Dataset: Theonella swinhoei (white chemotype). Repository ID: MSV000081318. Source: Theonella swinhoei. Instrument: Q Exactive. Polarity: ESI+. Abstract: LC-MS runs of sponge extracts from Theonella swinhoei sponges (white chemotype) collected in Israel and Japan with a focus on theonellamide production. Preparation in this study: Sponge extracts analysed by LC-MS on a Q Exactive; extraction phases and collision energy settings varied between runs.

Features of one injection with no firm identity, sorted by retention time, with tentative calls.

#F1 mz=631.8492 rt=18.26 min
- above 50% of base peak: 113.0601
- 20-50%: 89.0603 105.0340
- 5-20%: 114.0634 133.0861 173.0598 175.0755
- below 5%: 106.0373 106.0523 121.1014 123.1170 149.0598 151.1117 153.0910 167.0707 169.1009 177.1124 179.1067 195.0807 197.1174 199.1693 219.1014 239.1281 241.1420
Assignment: Fragments with one fitting formula: 113.0601 C6H9O2+, 89.0603 C4H9O2+.

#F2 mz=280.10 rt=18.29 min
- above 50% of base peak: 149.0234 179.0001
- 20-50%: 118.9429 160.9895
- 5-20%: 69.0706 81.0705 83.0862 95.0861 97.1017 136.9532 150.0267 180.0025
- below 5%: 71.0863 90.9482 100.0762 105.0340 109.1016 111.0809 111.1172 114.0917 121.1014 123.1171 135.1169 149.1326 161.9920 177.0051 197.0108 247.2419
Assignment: Fragments with one fitting formula: 97.1017 C7H13+, 95.0861 C7H11+, 83.0862 C6H11+, 81.0705 C6H9+, 69.0706 C5H9+.

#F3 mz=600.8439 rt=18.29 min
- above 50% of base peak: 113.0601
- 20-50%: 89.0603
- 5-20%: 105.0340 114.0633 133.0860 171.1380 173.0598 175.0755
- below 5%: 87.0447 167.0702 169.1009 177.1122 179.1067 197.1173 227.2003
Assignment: Fragments with one fitting formula: 113.0601 C6H9O2+, 89.0603 C4H9O2+.

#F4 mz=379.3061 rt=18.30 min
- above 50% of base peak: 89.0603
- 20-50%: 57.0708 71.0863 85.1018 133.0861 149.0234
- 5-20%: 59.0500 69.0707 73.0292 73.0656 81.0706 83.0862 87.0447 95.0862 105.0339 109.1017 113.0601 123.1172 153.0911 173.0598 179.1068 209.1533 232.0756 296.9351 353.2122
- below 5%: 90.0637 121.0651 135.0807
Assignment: Fragments with one fitting formula: 123.1172 C9H15+, 113.0601 C6H9O2+, 109.1017 C8H13+, 95.0862 C7H11+, 89.0603 C4H9O2+, 87.0447 C4H7O2+, 85.1018 C6H13+, 83.0862 C6H11+, 81.0706 C6H9+, 73.0656 C4H9O+, 73.0292 C3H5O2+, 71.0863 C5H11+, 69.0707 C5H9+, 59.0500 C3H7O+, 57.0708 C4H9+.

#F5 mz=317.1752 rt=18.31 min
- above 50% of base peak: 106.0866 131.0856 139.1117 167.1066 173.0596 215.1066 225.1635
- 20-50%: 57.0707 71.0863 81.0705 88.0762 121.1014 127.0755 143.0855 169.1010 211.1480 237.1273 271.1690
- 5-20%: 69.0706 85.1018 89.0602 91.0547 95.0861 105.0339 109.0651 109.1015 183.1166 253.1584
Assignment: Fragments with one fitting formula: 131.0856 C10H11+, 121.1014 C9H13+, 109.1015 C8H13+, 109.0651 C7H9O+, 106.0866 C4H12NO2+, 95.0861 C7H11+, 91.0547 C7H7+, 89.0602 C4H9O2+, 88.0762 C4H10NO+, 85.1018 C6H13+, 81.0705 C6H9+, 71.0863 C5H11+, 69.0706 C5H9+, 57.0707 C4H9+.

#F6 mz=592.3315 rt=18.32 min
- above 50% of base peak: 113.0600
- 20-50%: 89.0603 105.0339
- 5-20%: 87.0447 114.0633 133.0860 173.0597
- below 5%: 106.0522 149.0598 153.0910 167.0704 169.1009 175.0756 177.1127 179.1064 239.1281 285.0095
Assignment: Fragments with one fitting formula: 113.0600 C6H9O2+, 89.0603 C4H9O2+, 87.0447 C4H7O2+.

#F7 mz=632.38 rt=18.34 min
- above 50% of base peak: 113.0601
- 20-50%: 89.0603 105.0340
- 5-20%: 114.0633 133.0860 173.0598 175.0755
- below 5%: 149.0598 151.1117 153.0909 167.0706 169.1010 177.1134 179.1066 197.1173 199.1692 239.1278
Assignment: Fragments with one fitting formula: 113.0601 C6H9O2+, 89.0603 C4H9O2+.

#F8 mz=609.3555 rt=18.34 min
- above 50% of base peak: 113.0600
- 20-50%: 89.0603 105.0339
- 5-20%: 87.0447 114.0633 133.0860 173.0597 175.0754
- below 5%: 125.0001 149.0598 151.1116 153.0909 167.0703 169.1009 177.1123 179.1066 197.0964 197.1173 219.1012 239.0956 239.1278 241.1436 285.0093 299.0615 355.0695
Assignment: Fragments with one fitting formula: 113.0600 C6H9O2+, 89.0603 C4H9O2+, 87.0447 C4H7O2+.

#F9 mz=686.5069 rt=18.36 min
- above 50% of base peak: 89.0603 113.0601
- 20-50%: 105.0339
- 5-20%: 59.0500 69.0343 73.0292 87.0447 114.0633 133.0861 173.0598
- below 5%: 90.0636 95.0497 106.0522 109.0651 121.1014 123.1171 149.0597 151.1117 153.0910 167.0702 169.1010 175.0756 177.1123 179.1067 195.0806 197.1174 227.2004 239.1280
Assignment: Fragments with one fitting formula: 113.0601 C6H9O2+, 89.0603 C4H9O2+, 87.0447 C4H7O2+, 73.0292 C3H5O2+, 69.0343 C4H5O+, 59.0500 C3H7O+.

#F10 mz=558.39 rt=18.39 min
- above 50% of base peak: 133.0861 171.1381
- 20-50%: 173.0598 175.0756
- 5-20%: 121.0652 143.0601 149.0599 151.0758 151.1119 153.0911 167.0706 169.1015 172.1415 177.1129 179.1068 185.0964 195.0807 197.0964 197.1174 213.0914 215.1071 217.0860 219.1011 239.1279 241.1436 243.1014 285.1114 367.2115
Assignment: Fragments with one fitting formula: 169.1015 C13H13+, 121.0652 C8H9O+.

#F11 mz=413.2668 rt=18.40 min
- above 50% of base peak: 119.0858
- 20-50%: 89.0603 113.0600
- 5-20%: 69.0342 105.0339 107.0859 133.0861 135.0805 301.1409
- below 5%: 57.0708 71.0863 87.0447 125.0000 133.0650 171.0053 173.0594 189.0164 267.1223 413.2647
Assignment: Fragments with one fitting formula: 119.0858 C9H11+, 113.0600 C6H9O2+, 107.0859 C8H11+, 89.0603 C4H9O2+, 69.0342 C4H5O+.

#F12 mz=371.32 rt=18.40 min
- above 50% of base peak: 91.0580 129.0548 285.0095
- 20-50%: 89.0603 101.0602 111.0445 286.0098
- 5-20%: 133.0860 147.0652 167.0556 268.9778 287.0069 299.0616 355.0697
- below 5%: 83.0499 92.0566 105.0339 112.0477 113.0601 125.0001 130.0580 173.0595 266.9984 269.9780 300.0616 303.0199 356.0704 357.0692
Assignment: Reads as siloxane background ion.

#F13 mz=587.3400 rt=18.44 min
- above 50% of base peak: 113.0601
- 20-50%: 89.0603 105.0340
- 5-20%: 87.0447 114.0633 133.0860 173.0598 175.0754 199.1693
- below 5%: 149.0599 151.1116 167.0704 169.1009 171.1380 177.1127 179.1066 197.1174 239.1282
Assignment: Fragments with one fitting formula: 113.0601 C6H9O2+, 89.0603 C4H9O2+, 87.0447 C4H7O2+.

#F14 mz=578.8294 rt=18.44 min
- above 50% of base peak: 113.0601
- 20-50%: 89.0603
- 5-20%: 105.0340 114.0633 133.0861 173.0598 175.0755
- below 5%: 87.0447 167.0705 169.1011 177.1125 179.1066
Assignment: Fragments with one fitting formula: 113.0601 C6H9O2+, 89.0603 C4H9O2+.

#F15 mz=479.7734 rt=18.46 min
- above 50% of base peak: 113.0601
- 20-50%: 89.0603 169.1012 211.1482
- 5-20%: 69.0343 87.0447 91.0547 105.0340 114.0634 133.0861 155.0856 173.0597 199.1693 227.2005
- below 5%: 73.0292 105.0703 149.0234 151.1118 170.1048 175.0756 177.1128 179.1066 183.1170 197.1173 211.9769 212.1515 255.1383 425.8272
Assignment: Fragments with one fitting formula: 113.0601 C6H9O2+, 91.0547 C7H7+, 89.0603 C4H9O2+, 87.0447 C4H7O2+, 69.0343 C4H5O+.

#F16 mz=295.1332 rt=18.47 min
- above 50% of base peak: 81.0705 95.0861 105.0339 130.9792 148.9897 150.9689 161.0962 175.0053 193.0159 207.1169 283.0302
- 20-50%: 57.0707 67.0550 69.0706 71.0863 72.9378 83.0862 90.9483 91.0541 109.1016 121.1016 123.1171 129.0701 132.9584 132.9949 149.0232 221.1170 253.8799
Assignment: Fragments with one fitting formula: 129.0701 C10H9+, 123.1171 C9H15+, 121.1016 C9H13+, 109.1016 C8H13+, 95.0861 C7H11+, 83.0862 C6H11+, 81.0705 C6H9+, 71.0863 C5H11+, 69.0706 C5H9+, 67.0550 C5H7+, 57.0707 C4H9+.

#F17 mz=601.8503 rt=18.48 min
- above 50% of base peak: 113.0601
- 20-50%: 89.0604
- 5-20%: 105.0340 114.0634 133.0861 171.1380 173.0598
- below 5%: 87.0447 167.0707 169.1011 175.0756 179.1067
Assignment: Fragments with one fitting formula: 113.0601 C6H9O2+, 89.0604 C4H9O2+.

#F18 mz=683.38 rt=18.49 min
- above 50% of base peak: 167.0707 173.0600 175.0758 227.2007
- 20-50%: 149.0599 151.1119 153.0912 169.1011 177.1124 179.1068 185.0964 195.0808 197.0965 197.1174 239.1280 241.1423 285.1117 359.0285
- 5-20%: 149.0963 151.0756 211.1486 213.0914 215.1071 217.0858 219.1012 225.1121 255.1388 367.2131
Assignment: No annotation.

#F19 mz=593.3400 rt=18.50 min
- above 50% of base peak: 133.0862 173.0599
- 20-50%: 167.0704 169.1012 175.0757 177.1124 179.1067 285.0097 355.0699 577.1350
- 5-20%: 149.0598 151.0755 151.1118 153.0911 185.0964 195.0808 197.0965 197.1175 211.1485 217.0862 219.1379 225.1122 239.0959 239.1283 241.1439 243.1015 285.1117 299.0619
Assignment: Unknown.
